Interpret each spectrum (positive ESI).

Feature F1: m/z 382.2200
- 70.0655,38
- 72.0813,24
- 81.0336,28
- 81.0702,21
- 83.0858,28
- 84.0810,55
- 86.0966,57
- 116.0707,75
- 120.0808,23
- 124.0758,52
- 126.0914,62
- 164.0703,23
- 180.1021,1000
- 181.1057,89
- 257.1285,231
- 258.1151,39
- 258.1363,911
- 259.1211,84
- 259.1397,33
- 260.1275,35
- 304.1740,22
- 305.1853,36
Ion formula probably C20H32NO6+. This scan alone may not settle the call. Observed at 170 s.

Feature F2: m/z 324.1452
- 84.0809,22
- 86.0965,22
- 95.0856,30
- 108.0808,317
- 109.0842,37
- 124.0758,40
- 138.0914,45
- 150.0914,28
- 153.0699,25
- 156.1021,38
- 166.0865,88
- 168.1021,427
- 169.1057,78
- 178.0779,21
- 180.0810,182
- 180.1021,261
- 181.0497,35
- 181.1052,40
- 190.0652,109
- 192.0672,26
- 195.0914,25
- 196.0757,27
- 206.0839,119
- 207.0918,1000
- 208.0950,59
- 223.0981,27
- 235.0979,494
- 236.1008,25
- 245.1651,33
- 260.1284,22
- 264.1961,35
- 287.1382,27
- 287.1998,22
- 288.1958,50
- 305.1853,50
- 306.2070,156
Ion formula probably C16H22NO6+. This spectrum alone may not be enough to confirm it. (p = 0.56). Observed at 171 s.
Peak formulas, by exact mass: 235.0979 = C13H15O4+ (loss of C3H7NO2) | 190.0652 = C14H8N+ | 180.1021 = C10H14NO2+ | 180.0810 = C13H10N+ | 168.1021 = C9H14NO2+ | 166.0865 = C9H12NO2+ | 138.0914 = C8H12NO+ | 108.0808 = C7H10N+

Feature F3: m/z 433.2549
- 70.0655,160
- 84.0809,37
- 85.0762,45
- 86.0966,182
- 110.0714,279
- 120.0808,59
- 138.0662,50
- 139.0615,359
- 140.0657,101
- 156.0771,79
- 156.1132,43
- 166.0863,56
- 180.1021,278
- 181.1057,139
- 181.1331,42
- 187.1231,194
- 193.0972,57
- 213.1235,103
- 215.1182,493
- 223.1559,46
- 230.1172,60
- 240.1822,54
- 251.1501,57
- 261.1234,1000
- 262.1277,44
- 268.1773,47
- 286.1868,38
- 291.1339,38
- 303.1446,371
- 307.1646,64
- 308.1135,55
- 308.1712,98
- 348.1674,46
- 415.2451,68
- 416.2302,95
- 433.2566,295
C21H33N6O4+; most likely C21H32N6O4 as [M+H]+. No structure assigned. (p = 0.86). Observed at 172 s.
Peak formulas, by exact mass: 433.2566 = C21H33N6O4+ (precursor) | 416.2302 = C21H30N5O4+ (loss of NH3) | 415.2451 = C21H31N6O3+ (loss of H2O) | 348.1674 = C16H22N5O4+ (loss of C5H11N) | 308.1712 = C14H22N5O3+ | 307.1646 = C16H23N2O4+ | 303.1446 = C15H19N4O3+ | 268.1773 = C12H22N5O2+ | 261.1234 = C14H17N2O3+ | 251.1501 = C12H19N4O2+ | 240.1822 = C11H22N5O+ | 230.1172 = C14H16NO2+ | 223.1559 = C11H19N4O+ | 215.1182 = C13H15N2O+ | 213.1235 = C10H17N2O3+ | 193.0972 = C10H13N2O2+ | 187.1231 = C12H15N2+ | 181.1331 = C10H17N2O+ | 180.1021 = C10H14NO2+ | 166.0863 = C9H12NO2+ | 156.1132 = C7H14N3O+ | 156.0771 = C6H10N3O2+ | 139.0615 = C5H7N4O+ | 138.0662 = C6H8N3O+ | 120.0808 = C8H10N+ | 110.0714 = C5H8N3+ | 86.0966 = C5H12N+ | 85.0762 = C4H9N2+ | 70.0655 = C4H8N+

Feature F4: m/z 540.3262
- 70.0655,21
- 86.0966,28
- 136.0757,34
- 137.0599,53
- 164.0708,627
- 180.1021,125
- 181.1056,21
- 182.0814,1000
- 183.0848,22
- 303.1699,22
Ranked ion formulas (unconfirmed): C27H46N3O8+ 0.09. Observed at 173 s.

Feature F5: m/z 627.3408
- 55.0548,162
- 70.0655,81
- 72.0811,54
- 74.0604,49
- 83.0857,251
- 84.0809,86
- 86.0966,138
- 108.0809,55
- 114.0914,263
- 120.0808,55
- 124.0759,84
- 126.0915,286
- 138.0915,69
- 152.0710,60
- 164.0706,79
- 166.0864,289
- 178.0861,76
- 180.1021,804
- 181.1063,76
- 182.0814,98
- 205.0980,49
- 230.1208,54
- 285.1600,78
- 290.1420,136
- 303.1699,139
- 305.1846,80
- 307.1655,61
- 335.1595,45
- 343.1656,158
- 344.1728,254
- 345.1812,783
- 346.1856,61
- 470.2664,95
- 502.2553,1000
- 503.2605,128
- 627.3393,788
C33H47N4O8+; most likely C33H46N4O8 as [M+H]+. No structure assigned. This scan alone may not settle the call. (p = 0.80). Observed at 173 s.
Peak formulas, by exact mass: 627.3393 = C33H47N4O8+ (precursor) | 502.2553 = C26H36N3O7+ | 345.1812 = C19H25N2O4+ | 344.1728 = C19H24N2O4+• | 343.1656 = C19H23N2O4+ | 335.1595 = C17H23N2O5+ | 307.1655 = C16H23N2O4+ | 305.1846 = C17H25N2O3+ | 303.1699 = C17H23N2O3+ | 290.1420 = C19H18N2O+• | 285.1600 = C17H21N2O2+ | 205.0980 = C11H13N2O2+ | 182.0814 = C9H12NO3+ | 180.1021 = C10H14NO2+ | 178.0861 = C10H12NO2+ | 166.0864 = C9H12NO2+ | 164.0706 = C9H10NO2+ | 152.0710 = C8H10NO2+ | 138.0915 = C8H12NO+ | 126.0915 = C7H12NO+ | 124.0759 = C7H10NO+ | 120.0808 = C8H10N+ | 114.0914 = C6H12NO+ | 108.0809 = C7H10N+ | 86.0966 = C5H12N+ | 84.0809 = C5H10N+ | 83.0857 = C6H11+ | 74.0604 = C3H8NO+ | 72.0811 = C4H10N+ | 70.0655 = C4H8N+ | 55.0548 = C4H7+

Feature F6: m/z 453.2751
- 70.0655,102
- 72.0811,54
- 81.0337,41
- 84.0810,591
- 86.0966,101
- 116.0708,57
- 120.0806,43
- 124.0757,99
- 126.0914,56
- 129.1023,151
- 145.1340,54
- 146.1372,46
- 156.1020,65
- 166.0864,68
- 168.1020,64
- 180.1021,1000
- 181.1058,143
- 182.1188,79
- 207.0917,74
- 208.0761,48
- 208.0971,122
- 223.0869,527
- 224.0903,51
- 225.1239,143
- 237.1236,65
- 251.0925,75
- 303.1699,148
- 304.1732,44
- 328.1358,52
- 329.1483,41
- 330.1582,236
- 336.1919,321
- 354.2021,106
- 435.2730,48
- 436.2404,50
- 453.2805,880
Low-mass fragments fit 145.1340 C7H17N2O+, 116.0708 C5H10NO2+, 86.0966 C5H12N+, 84.0810 C5H10N+, 72.0811 C4H10N+, 70.0655 C4H8N+. Possible markers: 84.0810 (lysine or pipecolate immonium). Observed at 174 s.

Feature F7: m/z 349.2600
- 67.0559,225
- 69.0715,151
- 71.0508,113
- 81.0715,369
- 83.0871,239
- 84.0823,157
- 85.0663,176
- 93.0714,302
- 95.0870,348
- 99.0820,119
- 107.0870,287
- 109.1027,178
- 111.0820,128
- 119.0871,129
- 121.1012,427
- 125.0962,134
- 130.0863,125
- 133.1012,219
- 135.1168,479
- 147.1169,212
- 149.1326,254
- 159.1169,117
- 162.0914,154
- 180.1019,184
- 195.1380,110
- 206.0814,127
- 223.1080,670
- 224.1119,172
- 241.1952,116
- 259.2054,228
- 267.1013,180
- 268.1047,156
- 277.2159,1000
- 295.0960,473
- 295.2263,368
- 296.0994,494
Low-mass fragments fit 159.1169 C12H15+, 149.1326 C11H17+, 147.1169 C11H15+, 135.1168 C10H15+, 133.1012 C10H13+. Observed at 175 s.

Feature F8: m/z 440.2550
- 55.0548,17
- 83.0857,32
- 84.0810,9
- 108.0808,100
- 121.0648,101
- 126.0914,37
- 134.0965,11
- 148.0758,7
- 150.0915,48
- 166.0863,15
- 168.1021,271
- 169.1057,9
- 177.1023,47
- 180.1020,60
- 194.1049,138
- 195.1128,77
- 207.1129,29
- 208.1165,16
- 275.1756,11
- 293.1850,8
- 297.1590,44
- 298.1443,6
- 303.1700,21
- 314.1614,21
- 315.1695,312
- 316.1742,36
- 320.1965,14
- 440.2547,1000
Ranked ion formulas (unconfirmed): C25H34N3O4+ 0.22. Low-mass fragments fit 108.0808 C7H10N+, 83.0857 C6H11+, 55.0548 C4H7+. Observed at 175 s.

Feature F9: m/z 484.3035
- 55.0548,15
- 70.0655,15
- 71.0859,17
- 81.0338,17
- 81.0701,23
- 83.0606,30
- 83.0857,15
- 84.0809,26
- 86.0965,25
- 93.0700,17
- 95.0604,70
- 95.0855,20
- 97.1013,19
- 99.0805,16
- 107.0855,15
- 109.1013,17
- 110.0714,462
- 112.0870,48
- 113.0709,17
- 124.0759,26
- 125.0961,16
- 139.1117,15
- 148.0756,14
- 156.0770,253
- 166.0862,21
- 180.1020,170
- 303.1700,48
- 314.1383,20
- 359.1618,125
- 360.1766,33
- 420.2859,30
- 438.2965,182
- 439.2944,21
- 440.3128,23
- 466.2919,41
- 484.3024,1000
Ion formula probably C24H42N3O7+. This scan alone may not settle the call. (p = 0.51). Observed at 176 s.
Peak formulas, by exact mass: 484.3024 = C24H42N3O7+ (precursor) | 466.2919 = C24H40N3O6+ (loss of H2O) | 440.3128 = C23H42N3O5+ (loss of CO2) | 438.2965 = C23H40N3O5+ (loss of CH2O2) | 420.2859 = C23H38N3O4+ (loss of CH2O2 + H2O) | 360.1766 = C15H26N3O7+ | 180.1020 = C10H14NO2+ | 166.0862 = C9H12NO2+ | 156.0770 = C6H10N3O2+ | 124.0759 = C7H10NO+ | 112.0870 = C5H10N3+ | 110.0714 = C5H8N3+ | 97.1013 = C7H13+ | 95.0855 = C7H11+ | 95.0604 = C5H7N2+ | 86.0965 = C5H12N+ | 84.0809 = C5H10N+ | 83.0606 = C4H7N2+ | 81.0701 = C6H9+

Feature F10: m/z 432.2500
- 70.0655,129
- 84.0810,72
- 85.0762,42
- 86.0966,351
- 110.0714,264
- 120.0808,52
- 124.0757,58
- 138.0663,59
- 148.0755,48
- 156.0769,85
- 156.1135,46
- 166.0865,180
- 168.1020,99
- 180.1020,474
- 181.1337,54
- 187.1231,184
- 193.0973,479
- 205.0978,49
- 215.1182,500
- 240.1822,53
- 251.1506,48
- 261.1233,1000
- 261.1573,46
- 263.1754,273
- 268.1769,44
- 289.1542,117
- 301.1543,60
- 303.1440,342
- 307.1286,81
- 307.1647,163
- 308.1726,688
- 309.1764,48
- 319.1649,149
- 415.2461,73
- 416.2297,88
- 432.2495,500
Low-mass fragments fit 120.0808 C8H10N+, 86.0966 C5H12N+, 84.0810 C5H10N+, 70.0655 C4H8N+. Possible markers: 86.0966 (leucine or isoleucine immonium). Observed at 177 s.

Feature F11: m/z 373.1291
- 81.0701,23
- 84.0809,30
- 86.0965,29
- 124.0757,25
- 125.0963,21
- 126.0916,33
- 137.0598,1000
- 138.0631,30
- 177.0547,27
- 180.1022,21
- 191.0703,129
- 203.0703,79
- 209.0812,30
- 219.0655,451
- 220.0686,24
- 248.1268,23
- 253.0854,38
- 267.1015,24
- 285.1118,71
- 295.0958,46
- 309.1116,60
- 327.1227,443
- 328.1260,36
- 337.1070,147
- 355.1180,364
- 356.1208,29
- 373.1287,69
C20H21O7+; most likely C20H20O7 as [M+H]+. No structure assigned. (p = 0.85). Observed at 178 s.
Peak formulas, by exact mass: 373.1287 = C20H21O7+ (precursor) | 355.1180 = C20H19O6+ (loss of H2O) | 337.1070 = C20H17O5+ (loss of 2 H2O) | 327.1227 = C19H19O5+ (loss of CH2O2) | 309.1116 = C19H17O4+ (loss of CH2O2 + H2O) | 295.0958 = C18H15O4+ (loss of C2H6O3) | 285.1118 = C17H17O4+ (loss of C3H4O3) | 219.0655 = C12H11O4+ | 203.0703 = C12H11O3+ | 191.0703 = C11H11O3+ | 137.0598 = C8H9O2+

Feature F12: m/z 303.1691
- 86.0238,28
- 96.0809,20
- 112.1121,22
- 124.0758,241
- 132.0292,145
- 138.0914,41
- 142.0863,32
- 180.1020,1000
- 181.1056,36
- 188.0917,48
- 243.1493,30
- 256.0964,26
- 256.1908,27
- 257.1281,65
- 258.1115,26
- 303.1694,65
Ion formula probably C17H23N2O3+. (p = 0.53). Observed at 178 s.
Peak formulas, by exact mass: 303.1694 = C17H23N2O3+ (precursor) | 257.1281 = C15H17N2O2+ (loss of C2H6O) | 180.1020 = C10H14NO2+ | 138.0914 = C8H12NO+ | 124.0758 = C7H10NO+

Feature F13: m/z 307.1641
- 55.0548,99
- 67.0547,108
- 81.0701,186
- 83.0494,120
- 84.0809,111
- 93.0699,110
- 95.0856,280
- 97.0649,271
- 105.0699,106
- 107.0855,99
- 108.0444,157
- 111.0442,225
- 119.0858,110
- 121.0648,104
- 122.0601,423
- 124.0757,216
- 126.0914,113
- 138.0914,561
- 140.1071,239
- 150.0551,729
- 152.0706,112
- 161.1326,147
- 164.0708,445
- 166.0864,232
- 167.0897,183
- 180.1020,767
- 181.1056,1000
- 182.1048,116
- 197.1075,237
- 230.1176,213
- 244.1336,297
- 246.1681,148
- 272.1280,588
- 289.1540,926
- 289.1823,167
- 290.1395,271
Ion formula probably C16H23N2O4+. (p = 0.81). Observed at 179 s.
Peak formulas, by exact mass: 290.1395 = C16H20NO4+ (loss of NH3) | 289.1540 = C16H21N2O3+ (loss of H2O) | 272.1280 = C16H18NO3+ (loss of H2O + NH3) | 244.1336 = C15H18NO2+ (loss of CH5NO2) | 230.1176 = C14H16NO2+ (loss of C2H7NO2) | 197.1075 = C13H13N2+ | 180.1020 = C10H14NO2+ | 166.0864 = C9H12NO2+ | 164.0708 = C9H10NO2+ | 161.1326 = C12H17+ | 152.0706 = C8H10NO2+ | 150.0551 = C8H8NO2+ | 140.1071 = C8H14NO+ | 138.0914 = C8H12NO+ | 126.0914 = C7H12NO+ | 124.0757 = C7H10NO+ | 122.0601 = C7H8NO+ | 121.0648 = C8H9O+ | 119.0858 = C9H11+ | 111.0442 = C6H7O2+ | 108.0444 = C6H6NO+ | 107.0855 = C8H11+ | 105.0699 = C8H9+ | 97.0649 = C6H9O+ | 95.0856 = C7H11+ | 93.0699 = C7H9+ | 84.0809 = C5H10N+ | 83.0494 = C5H7O+ | 81.0701 = C6H9+ | 67.0547 = C5H7+ | 55.0548 = C4H7+

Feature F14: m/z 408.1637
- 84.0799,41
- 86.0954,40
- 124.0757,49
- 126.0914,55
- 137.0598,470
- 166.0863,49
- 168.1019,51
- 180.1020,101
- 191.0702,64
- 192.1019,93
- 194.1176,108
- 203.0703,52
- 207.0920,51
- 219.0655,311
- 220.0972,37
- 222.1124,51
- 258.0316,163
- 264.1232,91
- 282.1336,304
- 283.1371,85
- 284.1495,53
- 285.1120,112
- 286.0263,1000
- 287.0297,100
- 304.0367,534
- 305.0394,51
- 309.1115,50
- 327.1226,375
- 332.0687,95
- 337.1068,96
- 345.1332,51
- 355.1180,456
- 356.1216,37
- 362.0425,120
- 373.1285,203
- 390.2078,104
Ion formula probably C20H26NO8+. (p = 0.73). Observed at 180 s.
Peak formulas, by exact mass: 373.1285 = C20H21O7+ (loss of H2O + NH3) | 355.1180 = C20H19O6+ (loss of 2 H2O + NH3) | 345.1332 = C19H21O6+ (loss of CH5NO2) | 337.1068 = C20H17O5+ (loss of H9NO3) | 327.1226 = C19H19O5+ (loss of CH7NO3) | 309.1115 = C19H17O4+ (loss of CH9NO4) | 285.1120 = C17H17O4+ | 284.1495 = C14H22NO5+ | 282.1336 = C14H20NO5+ | 264.1232 = C14H18NO4+ | 222.1124 = C12H16NO3+ | 219.0655 = C12H11O4+ | 203.0703 = C12H11O3+ | 194.1176 = C11H16NO2+ | 192.1019 = C11H14NO2+ | 191.0702 = C11H11O3+ | 180.1020 = C10H14NO2+ | 168.1019 = C9H14NO2+ | 166.0863 = C9H12NO2+ | 137.0598 = C8H9O2+

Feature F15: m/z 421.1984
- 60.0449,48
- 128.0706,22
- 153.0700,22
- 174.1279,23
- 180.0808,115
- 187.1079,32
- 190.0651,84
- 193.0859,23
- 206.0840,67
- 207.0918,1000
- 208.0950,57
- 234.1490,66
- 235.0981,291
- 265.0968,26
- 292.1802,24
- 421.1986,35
C22H25N6O3+; most likely C22H24N6O3 as [M+H]+. No structure assigned. (p = 0.72). Observed at 183 s.
Peak formulas, by exact mass: 421.1986 = C22H25N6O3+ (precursor) | 235.0981 = C14H11N4+ | 234.1490 = C14H20NO2+ | 207.0918 = C14H11N2+ | 190.0651 = C14H8N+ | 180.0808 = C13H10N+ | 60.0449 = C2H6NO+

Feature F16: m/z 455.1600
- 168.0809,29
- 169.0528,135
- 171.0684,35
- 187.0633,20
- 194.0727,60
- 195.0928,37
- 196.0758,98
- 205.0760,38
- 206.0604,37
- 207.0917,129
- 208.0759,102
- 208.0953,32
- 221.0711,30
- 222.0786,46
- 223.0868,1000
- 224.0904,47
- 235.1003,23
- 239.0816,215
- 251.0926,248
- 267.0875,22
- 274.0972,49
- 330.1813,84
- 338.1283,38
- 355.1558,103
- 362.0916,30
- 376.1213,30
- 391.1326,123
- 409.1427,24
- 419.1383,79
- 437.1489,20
Ion formula probably C22H24ClN6O3+. (p = 0.69). Observed at 185 s.
Peak formulas, by exact mass: 419.1383 = C22H20ClN6O+ (loss of 2 H2O) | 274.0972 = C17H12N3O+ | 251.0926 = C14H11N4O+ | 223.0868 = C14H11N2O+ | 208.0759 = C14H10NO+ | 207.0917 = C14H11N2+ | 196.0758 = C13H10NO+ | 194.0727 = C11H13ClN+ | 169.0528 = C8H10ClN2+

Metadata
Organism: Homo sapiens
MS platform: Q Exactive
Study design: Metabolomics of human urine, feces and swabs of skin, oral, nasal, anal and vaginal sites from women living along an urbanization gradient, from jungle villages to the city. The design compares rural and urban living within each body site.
Sample: method: C18 positive ESI, Q Exactive; extract: ethanol-water (9:1); material: feces; clinical group: healthy
Title: Amerindians UrbanizationGradient
MassIVE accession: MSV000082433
